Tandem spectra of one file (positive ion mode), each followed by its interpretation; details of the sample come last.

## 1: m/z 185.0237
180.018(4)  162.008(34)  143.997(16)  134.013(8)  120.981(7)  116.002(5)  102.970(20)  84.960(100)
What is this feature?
Likely calcium adduct ion: CaC5H9N2O3+. (p = 0.93). Elutes at 517 s.

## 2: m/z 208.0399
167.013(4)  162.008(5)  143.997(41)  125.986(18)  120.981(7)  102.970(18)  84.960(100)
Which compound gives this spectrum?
Likely inorganic or metal-containing ion. (p = 0.80). Elutes at 521 s.

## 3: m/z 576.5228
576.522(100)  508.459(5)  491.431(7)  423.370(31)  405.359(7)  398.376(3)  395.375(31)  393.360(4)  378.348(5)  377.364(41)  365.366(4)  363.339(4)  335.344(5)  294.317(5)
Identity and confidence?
Precursor loses C5H8 to 508.459. Elutes at 526 s.

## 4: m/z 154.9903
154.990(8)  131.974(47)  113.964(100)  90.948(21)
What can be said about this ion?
Likely iron adduct ion: FeC4H7N2O+. (p = 0.92). Elutes at 560 s.

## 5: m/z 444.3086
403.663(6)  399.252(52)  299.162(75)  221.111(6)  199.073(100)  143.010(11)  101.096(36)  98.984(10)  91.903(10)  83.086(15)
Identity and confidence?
Ion C20H47NO7P+, likely [M+NH4]+ of C20H43O7P; structure open. (p = 0.84). Elutes at 566 s.
Peaks: 83.086 C6H11+; 98.984 H4O4P+; 101.096 C6H13O+; 143.010 C2H8O5P+; 199.073 C6H16O5P+; 299.162 C12H28O6P+; 399.252 C18H40O7P+
Chance of each structure for C20H43O7P [M+NH4]+: CCCCCCOCCOP(=O)(OCCOCCCC)OCCOCCCC (in silico): 10%; not listed: 90%

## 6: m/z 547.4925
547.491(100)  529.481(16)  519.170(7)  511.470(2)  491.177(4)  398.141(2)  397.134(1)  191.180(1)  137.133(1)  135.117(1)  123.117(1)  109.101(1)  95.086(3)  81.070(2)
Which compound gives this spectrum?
Precursor loses H2O to 529.481, 2 H2O to 511.470. Elutes at 568 s.

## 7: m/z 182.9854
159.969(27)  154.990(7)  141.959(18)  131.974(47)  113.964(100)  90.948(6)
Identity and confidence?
Likely inorganic or metal-containing ion. (p = 0.80). Elutes at 572 s.

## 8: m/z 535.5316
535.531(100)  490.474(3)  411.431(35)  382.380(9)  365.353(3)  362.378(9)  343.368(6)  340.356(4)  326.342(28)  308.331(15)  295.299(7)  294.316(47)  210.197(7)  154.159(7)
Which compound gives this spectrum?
Tentative composition C33H67N4O+. (p = 0.56). Elutes at 584 s.
Peaks: 154.159 C10H20N+; 210.197 C12H24N3+; 294.316 C20H40N+; 295.299 C20H39O+; 308.331 C21H42N+; 326.342 C21H44NO+; 340.356 C22H46NO+; 343.368 C21H47N2O+; 362.378 C25H48N+; 365.353 C23H45N2O+; 382.380 C23H48N3O+; 411.431 C26H55N2O+; 490.474 C31H60N3O+; 535.531 C33H67N4O+ (precursor)

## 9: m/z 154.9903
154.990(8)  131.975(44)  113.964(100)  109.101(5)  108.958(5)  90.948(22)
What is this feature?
Likely iron adduct ion: FeC4H7N2O+. (p = 0.92). Elutes at 589 s.

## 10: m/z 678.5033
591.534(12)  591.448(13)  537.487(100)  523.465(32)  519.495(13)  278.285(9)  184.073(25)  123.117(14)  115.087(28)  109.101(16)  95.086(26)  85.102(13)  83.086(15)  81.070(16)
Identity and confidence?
Tentative composition C36H73NO8P+. Class: Glycerophospholipids. (p = 0.80). Elutes at 591 s.
Peaks: 81.070 C6H9+; 83.086 C6H11+; 85.102 C6H13+; 95.086 C7H11+; 109.101 C8H13+; 123.117 C9H15+; 184.073 C5H15NO4P+; 278.285 C19H36N+; 519.495 C31H68O3P+; 537.487 C34H65O4+

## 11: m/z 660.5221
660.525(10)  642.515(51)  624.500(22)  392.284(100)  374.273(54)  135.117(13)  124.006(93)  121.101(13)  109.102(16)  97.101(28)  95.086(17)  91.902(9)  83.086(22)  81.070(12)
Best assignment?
Tentative composition C37H74NO6S+. (p = 0.51). Elutes at 592 s.
Peaks: 81.070 C6H9+; 83.086 C6H11+; 95.086 C7H11+; 97.101 C7H13+; 109.102 C8H13+; 121.101 C9H13+; 124.006 C2H6NO3S+; 135.117 C10H15+; 374.273 C20H40NO3S+; 392.284 C20H42NO4S+; 624.500 C37H70NO4S+; 642.515 C37H72NO5S+; 660.525 C37H74NO6S+ (precursor)
Chance of each structure for C37H73NO6S [M+H]+: CCCCCCCCCCCCCCCC=CC(O)C(CS(=O)(=O)O)NC(=O)C(O)CCCCCCCCCCCCCCC: 9%; CC(C)CCCCCCCCCCCCC=CC(O)C(CS(=O)(=O)O)NC(=O)CC(O)CCCCCCCCCCCC(C)C (in silico): 4%; not listed: 87%

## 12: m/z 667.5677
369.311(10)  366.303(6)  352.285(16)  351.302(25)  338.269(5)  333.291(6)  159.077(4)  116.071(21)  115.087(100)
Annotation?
Fragments with one fitting formula: 116.071 C5H10NO2+, 115.087 C5H11N2O+. Elutes at 598 s.

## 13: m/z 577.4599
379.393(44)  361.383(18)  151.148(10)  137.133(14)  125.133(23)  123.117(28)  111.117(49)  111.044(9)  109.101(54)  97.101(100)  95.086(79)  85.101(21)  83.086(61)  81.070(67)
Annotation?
Fragments with one fitting formula: 125.133 C9H17+, 111.117 C8H15+, 97.101 C7H13+, 85.101 C6H13+, 83.086 C6H11+. Formula candidates: C32H66O6P+ (100% of fragment height); C39H61O3+ (100% of fragment height). Elutes at 600 s.

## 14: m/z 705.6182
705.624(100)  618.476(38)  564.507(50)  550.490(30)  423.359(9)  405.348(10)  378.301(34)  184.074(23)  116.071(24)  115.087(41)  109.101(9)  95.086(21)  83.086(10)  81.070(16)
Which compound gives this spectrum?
Fragments with one fitting formula: 116.071 C5H10NO2+, 115.087 C5H11N2O+, 83.086 C6H11+, 81.070 C6H9+. Elutes at 614 s.

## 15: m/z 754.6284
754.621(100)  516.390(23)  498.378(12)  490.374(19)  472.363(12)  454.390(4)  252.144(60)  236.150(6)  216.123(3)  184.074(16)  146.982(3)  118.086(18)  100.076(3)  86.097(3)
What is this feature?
Fragments with one fitting formula: 118.086 C5H12NO2+, 86.097 C5H12N+. Elutes at 621 s.

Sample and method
Instrument: Q Exactive
Run type: blank
Project: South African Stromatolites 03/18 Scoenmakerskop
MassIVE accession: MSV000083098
